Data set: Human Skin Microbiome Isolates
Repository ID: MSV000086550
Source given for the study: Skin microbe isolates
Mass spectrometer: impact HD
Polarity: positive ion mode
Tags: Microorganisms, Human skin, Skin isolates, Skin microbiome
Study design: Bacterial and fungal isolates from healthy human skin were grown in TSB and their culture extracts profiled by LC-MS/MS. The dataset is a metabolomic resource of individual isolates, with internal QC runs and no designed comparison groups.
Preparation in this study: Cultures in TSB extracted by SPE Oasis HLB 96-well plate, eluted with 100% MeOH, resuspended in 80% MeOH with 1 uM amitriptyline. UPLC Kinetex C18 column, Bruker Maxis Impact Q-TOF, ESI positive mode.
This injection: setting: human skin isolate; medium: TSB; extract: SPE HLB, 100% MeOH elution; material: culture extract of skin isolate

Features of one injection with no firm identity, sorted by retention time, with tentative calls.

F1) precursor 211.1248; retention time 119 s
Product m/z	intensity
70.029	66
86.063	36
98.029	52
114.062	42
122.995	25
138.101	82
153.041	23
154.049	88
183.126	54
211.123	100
No formula scored well. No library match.

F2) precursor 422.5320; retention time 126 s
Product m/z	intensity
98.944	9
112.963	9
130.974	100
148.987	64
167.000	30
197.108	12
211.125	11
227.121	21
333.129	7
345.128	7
Reads as inorganic or metal-containing ion.

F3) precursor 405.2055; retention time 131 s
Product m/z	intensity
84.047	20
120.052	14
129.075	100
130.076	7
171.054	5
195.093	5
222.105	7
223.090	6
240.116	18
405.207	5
Likely magnesium adduct ion: MgC14H34N2O8Na+.

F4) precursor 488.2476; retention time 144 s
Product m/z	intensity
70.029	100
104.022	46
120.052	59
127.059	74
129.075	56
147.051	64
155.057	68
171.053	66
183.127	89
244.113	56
Low-mass fragments fit 70.029 C3H4NO+. No formula scored well. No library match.

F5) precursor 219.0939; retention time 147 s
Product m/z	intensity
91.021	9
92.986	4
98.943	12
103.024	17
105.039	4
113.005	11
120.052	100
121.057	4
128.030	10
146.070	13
Reads as inorganic or metal-containing ion. This scan alone may not settle the call.

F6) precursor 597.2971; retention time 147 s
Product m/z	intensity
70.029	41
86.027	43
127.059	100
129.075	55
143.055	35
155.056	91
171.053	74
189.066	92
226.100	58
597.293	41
Low-mass fragments fit 70.029 C3H4NO+. No formula scored well. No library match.

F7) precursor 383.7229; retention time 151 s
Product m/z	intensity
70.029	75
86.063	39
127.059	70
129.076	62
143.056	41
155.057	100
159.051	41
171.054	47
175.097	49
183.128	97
Low-mass fragments fit 70.029 C3H4NO+. No formula scored well. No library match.

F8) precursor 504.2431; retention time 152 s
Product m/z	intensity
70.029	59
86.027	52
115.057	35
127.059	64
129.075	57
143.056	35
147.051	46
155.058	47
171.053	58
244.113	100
No formula scored well. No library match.

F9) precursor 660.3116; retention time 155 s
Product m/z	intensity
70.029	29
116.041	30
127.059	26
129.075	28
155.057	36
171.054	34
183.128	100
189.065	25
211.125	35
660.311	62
Low-mass fragments fit 70.029 C3H4NO+. No formula scored well. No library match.

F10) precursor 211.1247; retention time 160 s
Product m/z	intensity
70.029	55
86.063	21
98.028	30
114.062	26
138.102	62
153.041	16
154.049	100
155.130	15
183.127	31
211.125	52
No formula scored well. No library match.

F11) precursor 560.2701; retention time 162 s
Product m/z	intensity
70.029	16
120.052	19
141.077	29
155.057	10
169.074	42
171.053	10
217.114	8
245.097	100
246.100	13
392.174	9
Low-mass fragments fit 141.077 C5H9N4O+, 70.029 C3H4NO+. No formula scored well. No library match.

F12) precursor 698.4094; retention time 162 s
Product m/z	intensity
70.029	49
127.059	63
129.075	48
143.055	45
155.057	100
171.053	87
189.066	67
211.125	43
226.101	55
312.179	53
Low-mass fragments fit 70.029 C3H4NO+. No formula scored well. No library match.

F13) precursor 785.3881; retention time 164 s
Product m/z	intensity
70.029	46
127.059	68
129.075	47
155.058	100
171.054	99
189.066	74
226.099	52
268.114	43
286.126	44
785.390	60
Low-mass fragments fit 70.029 C3H4NO+. No formula scored well. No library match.

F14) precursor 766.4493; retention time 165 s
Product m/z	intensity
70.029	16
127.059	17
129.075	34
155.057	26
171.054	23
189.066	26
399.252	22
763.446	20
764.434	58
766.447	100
Low-mass fragments fit 70.029 C3H4NO+. No formula scored well. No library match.

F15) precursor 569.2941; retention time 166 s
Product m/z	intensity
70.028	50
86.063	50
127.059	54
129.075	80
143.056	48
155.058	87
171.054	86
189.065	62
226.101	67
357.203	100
Low-mass fragments fit 70.028 C3H4NO+. No formula scored well. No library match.

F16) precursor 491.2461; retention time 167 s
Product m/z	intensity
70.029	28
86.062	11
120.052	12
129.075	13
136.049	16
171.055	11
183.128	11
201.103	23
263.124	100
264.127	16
Low-mass fragments fit 70.029 C3H4NO+. No formula scored well. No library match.

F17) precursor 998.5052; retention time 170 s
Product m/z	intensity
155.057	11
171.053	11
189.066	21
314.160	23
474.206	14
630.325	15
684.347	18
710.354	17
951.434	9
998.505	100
No formula scored well. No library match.

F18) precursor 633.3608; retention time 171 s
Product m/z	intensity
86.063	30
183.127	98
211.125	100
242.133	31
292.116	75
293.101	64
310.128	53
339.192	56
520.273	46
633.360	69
No formula scored well. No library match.

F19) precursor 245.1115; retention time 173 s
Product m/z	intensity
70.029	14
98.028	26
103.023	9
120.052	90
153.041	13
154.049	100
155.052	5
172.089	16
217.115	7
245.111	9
Precursor loses C3H9NO2 to 154.049. Low-mass fragments fit 70.029 C3H4NO+. No formula scored well. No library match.

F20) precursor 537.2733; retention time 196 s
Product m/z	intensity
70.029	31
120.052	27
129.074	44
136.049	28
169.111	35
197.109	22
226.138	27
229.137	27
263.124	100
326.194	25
Low-mass fragments fit 70.029 C3H4NO+. No formula scored well. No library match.

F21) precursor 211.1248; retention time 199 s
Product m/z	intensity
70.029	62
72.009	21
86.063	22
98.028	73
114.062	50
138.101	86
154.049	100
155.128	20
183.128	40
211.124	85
No formula scored well. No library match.

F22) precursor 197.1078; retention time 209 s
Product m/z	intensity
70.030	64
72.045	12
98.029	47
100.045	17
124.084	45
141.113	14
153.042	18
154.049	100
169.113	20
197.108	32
Precursor loses CO to 169.113. No formula scored well. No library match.

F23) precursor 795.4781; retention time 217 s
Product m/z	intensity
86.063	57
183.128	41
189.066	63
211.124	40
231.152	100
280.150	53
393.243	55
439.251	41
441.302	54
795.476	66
No formula scored well. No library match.

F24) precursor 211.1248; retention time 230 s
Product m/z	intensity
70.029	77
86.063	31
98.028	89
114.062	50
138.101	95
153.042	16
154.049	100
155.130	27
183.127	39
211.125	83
No formula scored well. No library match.

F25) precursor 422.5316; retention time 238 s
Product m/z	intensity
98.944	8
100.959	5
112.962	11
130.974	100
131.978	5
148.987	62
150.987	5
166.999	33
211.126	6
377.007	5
Reads as inorganic or metal-containing ion.

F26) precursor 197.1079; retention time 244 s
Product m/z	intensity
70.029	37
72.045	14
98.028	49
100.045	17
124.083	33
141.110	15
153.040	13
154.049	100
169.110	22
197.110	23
No formula scored well. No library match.

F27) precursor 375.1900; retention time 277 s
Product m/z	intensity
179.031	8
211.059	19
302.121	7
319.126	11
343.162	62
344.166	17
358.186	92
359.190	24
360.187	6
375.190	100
Precursor loses CH4O to 343.162, C4H8 to 319.126. No formula scored well. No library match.

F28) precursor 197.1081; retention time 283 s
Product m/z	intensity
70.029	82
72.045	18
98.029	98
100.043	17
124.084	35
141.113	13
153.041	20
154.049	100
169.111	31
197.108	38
No formula scored well. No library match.

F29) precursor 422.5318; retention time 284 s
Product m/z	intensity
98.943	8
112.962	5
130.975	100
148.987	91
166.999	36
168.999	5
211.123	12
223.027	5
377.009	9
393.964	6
Reads as inorganic or metal-containing ion.

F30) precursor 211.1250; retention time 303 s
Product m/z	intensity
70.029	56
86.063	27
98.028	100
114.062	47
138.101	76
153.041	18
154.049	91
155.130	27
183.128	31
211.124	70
No formula scored well. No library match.

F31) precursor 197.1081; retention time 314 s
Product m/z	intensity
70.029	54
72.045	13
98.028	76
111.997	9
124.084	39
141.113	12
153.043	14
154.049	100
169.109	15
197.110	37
No formula scored well. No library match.

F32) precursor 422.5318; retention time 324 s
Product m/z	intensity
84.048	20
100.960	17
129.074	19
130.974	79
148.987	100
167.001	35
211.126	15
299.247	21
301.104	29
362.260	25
Reads as inorganic or metal-containing ion.

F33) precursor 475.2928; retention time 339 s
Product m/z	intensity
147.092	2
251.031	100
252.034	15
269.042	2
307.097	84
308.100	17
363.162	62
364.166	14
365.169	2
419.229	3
Tentative composition C26H35N8O+. Another ion of the same compound would help confirm this. Much of the strong signal is not assigned to this ion.

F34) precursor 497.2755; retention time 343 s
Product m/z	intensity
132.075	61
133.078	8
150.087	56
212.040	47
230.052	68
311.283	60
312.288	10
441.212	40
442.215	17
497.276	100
Precursor loses C4H8 to 441.212. Tentative composition C26H34N8NaO+. This scan alone may not settle the call.
